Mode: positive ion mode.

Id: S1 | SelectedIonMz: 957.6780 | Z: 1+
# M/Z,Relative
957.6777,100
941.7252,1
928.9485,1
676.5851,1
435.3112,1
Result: Probably PI 44:2, C53H99O13P, as [M+H-H2O]+. A better scan would help confirm this. Estimated probability 0.74. Retention 13.2 min.
Peak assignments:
- 435.3112 = C26H43O5+
- 957.6777 = C53H98O12P+ precursor

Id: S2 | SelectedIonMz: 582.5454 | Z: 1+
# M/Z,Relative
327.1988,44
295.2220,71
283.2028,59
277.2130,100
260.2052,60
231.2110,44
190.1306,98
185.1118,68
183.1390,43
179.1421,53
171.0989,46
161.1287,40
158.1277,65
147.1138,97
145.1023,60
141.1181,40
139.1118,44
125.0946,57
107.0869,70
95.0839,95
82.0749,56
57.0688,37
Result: Tentative composition C36H72NO4+. Some main peaks are unassigned, so the spectrum may be mixed. Retention 13.2 min.

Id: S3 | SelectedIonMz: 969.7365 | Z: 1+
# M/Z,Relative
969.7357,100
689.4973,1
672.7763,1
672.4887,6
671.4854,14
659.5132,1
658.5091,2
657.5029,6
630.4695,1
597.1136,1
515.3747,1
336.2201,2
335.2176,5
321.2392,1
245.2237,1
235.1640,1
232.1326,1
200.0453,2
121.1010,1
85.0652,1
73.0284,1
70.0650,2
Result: Fragments with one fitting formula: 121.1010 C9H13+, 73.0284 C3H5O2+, 70.0650 C4H8N+. Retention 14.0 min.

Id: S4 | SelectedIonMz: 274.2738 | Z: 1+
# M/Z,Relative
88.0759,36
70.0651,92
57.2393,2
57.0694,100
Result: The ion is C16H36NO2+. Estimated probability 0.99. Retention 14.1 min.
Peak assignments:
- 57.0694 = C4H9+
- 70.0651 = C4H8N+
- 88.0759 = C4H10NO+
Possible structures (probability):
- Lauryldiethanolamine, CCCCCCCCCCCCN(CCO)CCO as [M+H]+, p=17%
- 2-[2-ethyldecyl(2-hydroxyethyl)amino]ethanol, CCCCCCCCC(CC)CN(CCO)CCO as [M+H]+, p=5%
- Palmitic acid, CCCCCCCCCCCCCCCC(=O)O as [M+NH4]+, p=4%
- other, p=74%

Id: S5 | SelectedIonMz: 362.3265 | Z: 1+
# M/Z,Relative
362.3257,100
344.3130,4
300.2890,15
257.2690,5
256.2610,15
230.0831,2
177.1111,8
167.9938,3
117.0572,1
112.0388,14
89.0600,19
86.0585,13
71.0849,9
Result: The ion is C20H44NO4+. Retention 14.1 min.

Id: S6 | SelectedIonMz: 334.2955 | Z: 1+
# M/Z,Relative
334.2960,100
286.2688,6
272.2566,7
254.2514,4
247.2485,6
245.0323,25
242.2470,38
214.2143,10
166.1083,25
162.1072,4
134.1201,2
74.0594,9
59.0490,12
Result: The ion is C18H40NO4+. A better scan would help confirm this. Retention 14.1 min.

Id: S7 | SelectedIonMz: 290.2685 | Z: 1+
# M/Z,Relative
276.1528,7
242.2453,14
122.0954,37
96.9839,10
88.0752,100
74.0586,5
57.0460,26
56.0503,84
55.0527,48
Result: Tentative composition C16H36NO3+. Estimated probability 0.88. Retention 14.2 min.
Peak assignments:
- 56.0503 = C3H6N+
- 88.0752 = C4H10NO+
- 122.0954 = C8H12N+
Possible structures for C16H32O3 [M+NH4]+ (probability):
- 16-hydroxypalmitic acid, O=C(O)CCCCCCCCCCCCCCCO, p=30%
- other, p=70%

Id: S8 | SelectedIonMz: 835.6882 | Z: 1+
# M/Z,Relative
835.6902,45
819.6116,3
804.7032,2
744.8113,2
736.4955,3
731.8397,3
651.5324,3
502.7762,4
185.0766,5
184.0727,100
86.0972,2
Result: The ion is C46H96N2O8P+. A better scan would help confirm this. Estimated probability 0.94. Retention 14.4 min.

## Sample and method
Sample origin: Tunicata
Acquired on: 6545 Q-TOF LC/MS
Preparation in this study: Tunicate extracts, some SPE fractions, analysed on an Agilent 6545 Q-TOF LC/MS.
Method: Agilent 6545 Q-TOF LC/MS
Material: tunicate
Dataset: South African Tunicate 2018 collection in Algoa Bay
